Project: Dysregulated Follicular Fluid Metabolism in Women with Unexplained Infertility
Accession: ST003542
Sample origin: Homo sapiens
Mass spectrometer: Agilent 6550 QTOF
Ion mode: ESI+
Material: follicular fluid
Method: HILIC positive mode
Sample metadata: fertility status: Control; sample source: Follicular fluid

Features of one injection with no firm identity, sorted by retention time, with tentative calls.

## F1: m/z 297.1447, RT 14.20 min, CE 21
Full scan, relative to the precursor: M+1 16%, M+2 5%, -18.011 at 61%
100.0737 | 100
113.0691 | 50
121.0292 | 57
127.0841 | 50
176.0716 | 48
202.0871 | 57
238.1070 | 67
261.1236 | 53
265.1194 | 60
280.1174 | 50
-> Mass differences fit NH3 to 280.1174, CH4O to 265.1194, 2 H2O to 261.1236. Fragments with one fitting formula: 113.0691 C5H9N2O+. No formula scored well. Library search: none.

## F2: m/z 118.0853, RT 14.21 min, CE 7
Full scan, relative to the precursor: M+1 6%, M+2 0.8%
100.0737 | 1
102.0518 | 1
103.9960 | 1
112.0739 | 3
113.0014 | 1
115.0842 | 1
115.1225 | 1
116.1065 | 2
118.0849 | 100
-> Ion formula C5H12NO2+; adduct and structure open. This scan alone may not settle the call.

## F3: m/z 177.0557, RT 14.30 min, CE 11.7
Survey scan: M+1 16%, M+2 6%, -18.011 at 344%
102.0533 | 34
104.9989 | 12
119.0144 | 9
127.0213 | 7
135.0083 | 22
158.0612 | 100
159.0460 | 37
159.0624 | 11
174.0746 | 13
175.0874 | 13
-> Reads as aluminium adduct ion (AlC5H12NO4+). This scan alone may not settle the call.

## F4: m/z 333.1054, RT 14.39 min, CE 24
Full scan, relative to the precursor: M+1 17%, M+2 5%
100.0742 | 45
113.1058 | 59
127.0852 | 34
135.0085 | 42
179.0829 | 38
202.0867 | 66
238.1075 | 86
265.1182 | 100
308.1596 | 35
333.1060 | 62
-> Fragments with one fitting formula: 113.1058 C6H13N2+. No formula scored well. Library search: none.

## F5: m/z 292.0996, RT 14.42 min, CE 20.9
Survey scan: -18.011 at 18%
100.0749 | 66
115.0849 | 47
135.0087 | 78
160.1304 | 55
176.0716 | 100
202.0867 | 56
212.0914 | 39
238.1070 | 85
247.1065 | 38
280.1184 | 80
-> Ion formula C11H18NO8+; adduct and structure open. This scan alone may not settle the call.

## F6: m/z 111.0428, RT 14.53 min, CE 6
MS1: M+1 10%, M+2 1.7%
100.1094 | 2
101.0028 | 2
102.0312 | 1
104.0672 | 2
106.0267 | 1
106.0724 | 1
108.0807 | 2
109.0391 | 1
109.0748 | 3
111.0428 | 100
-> No formula scored well. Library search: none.

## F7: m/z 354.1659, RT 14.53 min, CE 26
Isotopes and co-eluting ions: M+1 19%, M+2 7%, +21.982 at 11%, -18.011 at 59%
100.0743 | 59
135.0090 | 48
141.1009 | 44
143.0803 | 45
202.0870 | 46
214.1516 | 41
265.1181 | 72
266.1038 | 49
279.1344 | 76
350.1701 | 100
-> Mass differences fit C2H5NO2 to 279.1344. Fragments with one fitting formula: 143.0803 C6H11N2O2+. No formula scored well. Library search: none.

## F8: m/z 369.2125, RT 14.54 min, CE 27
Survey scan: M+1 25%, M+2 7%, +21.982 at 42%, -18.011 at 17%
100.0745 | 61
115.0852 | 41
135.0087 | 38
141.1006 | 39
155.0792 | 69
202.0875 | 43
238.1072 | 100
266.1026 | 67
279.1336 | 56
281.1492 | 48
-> Fragments with one fitting formula: 115.0852 C5H11N2O+. No formula scored well. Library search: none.
